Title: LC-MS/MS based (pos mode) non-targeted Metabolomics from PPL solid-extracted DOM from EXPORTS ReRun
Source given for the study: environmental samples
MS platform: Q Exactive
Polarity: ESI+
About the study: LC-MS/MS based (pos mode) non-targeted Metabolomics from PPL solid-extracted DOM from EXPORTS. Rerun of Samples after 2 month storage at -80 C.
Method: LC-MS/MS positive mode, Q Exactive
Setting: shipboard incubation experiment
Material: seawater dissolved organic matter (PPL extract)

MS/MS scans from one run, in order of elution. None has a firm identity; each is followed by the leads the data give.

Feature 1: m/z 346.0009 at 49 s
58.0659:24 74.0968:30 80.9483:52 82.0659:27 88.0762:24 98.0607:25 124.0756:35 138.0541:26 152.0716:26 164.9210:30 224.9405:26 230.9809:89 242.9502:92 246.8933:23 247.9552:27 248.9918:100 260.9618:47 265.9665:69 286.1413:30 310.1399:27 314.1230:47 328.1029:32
Low-mass fragments fit 124.0756 C7H10NO+, 98.0607 C5H8NO+, 88.0762 C4H10NO+, 74.0968 C4H12N+.

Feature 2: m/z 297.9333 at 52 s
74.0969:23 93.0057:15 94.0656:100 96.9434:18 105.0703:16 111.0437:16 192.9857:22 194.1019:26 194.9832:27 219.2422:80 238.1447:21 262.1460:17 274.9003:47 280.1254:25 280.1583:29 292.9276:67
Likely inorganic or metal-containing ion. A better scan would help confirm this. Confidence 0.74.

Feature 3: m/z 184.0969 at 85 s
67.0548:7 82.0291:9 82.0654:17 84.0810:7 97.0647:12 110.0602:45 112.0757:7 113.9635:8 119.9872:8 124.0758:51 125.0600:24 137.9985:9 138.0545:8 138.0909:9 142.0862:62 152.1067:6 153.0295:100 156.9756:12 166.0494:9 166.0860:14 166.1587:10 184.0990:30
Composition C9H14NO3+; not identified further. Confidence 1.00.
Fragment ions: 67.0548: C5H7+; 82.0291: C4H4NO+; 82.0654: C5H8N+; 84.0810: C5H10N+; 97.0647: C6H9O+ loss of C3H5NO2; 110.0602: C6H8NO+ loss of C3H6O2; 112.0757: C6H10NO+ loss of C3H4O2; 124.0758: C7H10NO+ loss of C2H4O2; 125.0600: C7H9O2+ loss of C2H5NO; 138.0545: C7H8NO2+ loss of C2H6O; 138.0909: C8H12NO+ loss of CH2O2; 142.0862: C7H12NO2+ loss of C2H2O; 166.0860: C9H12NO2+ loss of H2O; 184.0990: C9H14NO3+ precursor

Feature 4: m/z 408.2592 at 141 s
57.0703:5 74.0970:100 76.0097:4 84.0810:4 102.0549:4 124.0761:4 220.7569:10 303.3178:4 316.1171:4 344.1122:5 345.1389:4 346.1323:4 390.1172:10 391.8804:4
Formula candidates: C19H38NO8+, score 0.74. Low-mass fragments fit 74.0970 C4H12N+.

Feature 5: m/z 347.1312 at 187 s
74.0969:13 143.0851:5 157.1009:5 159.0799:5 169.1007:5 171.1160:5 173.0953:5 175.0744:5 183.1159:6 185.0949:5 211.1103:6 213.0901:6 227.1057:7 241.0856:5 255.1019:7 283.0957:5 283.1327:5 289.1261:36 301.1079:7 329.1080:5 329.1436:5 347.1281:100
Low-mass fragments fit 74.0969 C4H12N+.

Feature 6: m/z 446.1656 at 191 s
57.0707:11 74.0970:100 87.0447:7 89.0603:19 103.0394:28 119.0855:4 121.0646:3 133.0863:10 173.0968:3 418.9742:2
Tentative composition C19H28NO11+. This spectrum alone may not be enough to confirm it. Confidence 0.61.
Fragment ions: 57.0707: C4H9+; 87.0447: C4H7O2+; 89.0603: C4H9O2+; 103.0394: C4H7O3+; 133.0863: C6H13O3+

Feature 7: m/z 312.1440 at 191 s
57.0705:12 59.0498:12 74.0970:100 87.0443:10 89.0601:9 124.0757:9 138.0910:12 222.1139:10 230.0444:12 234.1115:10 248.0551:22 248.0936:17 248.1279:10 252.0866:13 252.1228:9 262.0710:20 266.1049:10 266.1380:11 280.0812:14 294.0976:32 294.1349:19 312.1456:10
C15H22NO6+; most likely C15H21NO6 as [M+H]+. No structure assigned. Confidence 0.75.
Fragment ions: 57.0705: C4H9+; 59.0498: C3H7O+; 74.0970: C4H12N+; 87.0443: C4H7O2+; 89.0601: C4H9O2+; 124.0757: C7H10NO+; 138.0910: C8H12NO+; 222.1139: C12H16NO3+ loss of C3H6O3; 248.1279: C14H18NO3+ loss of CH2O2 + H2O; 252.0866: C12H14NO5+ loss of C3H8O; 252.1228: C13H18NO4+ loss of C2H4O2; 294.1349: C15H20NO5+ loss of H2O; 312.1456: C15H22NO6+ precursor

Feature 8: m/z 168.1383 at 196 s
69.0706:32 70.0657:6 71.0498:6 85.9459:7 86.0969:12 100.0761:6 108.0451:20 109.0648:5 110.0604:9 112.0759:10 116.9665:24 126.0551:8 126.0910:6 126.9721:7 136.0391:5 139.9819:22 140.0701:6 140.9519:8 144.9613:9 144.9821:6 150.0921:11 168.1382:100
Composition C10H18NO+; not identified further.

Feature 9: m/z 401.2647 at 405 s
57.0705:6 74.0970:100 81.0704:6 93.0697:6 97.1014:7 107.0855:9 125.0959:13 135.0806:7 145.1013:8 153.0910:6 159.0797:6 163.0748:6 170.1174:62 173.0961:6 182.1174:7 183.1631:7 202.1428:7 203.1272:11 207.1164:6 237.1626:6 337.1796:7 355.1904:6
Tentative composition C20H37N2O6+. This ion alone may not settle the call. Confidence 0.55.
Fragment ions: 57.0705: C4H9+; 74.0970: C4H12N+; 81.0704: C6H9+; 93.0697: C7H9+; 97.1014: C7H13+; 107.0855: C8H11+; 125.0959: C8H13O+; 135.0806: C9H11O+; 145.1013: C11H13+; 153.0910: C9H13O2+; 163.0748: C10H11O2+; 170.1174: C9H16NO2+; 173.0961: C12H13O+; 182.1174: C10H16NO2+; 207.1164: C16H15+

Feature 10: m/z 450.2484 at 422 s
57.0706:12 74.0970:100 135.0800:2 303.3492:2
Formula candidates: C24H36NO7+, score 0.35. Low-mass fragments fit 74.0970 C4H12N+.

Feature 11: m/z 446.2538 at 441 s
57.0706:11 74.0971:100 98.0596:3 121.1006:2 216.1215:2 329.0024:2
Formula candidates: C25H36NO6+, score 0.43. Low-mass fragments fit 74.0971 C4H12N+.

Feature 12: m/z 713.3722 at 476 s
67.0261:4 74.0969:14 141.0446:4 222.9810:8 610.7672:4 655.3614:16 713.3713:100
Low-mass fragments fit 141.0446 C9H5N2+, 74.0969 C4H12N+.

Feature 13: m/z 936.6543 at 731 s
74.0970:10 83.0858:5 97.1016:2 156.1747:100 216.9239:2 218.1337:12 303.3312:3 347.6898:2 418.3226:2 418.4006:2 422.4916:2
Low-mass fragments fit 156.1747 C10H22N+, 74.0970 C4H12N+.

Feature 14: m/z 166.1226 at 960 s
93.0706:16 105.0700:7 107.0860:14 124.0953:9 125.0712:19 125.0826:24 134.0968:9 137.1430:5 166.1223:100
Composition C10H16NO+; not identified further.
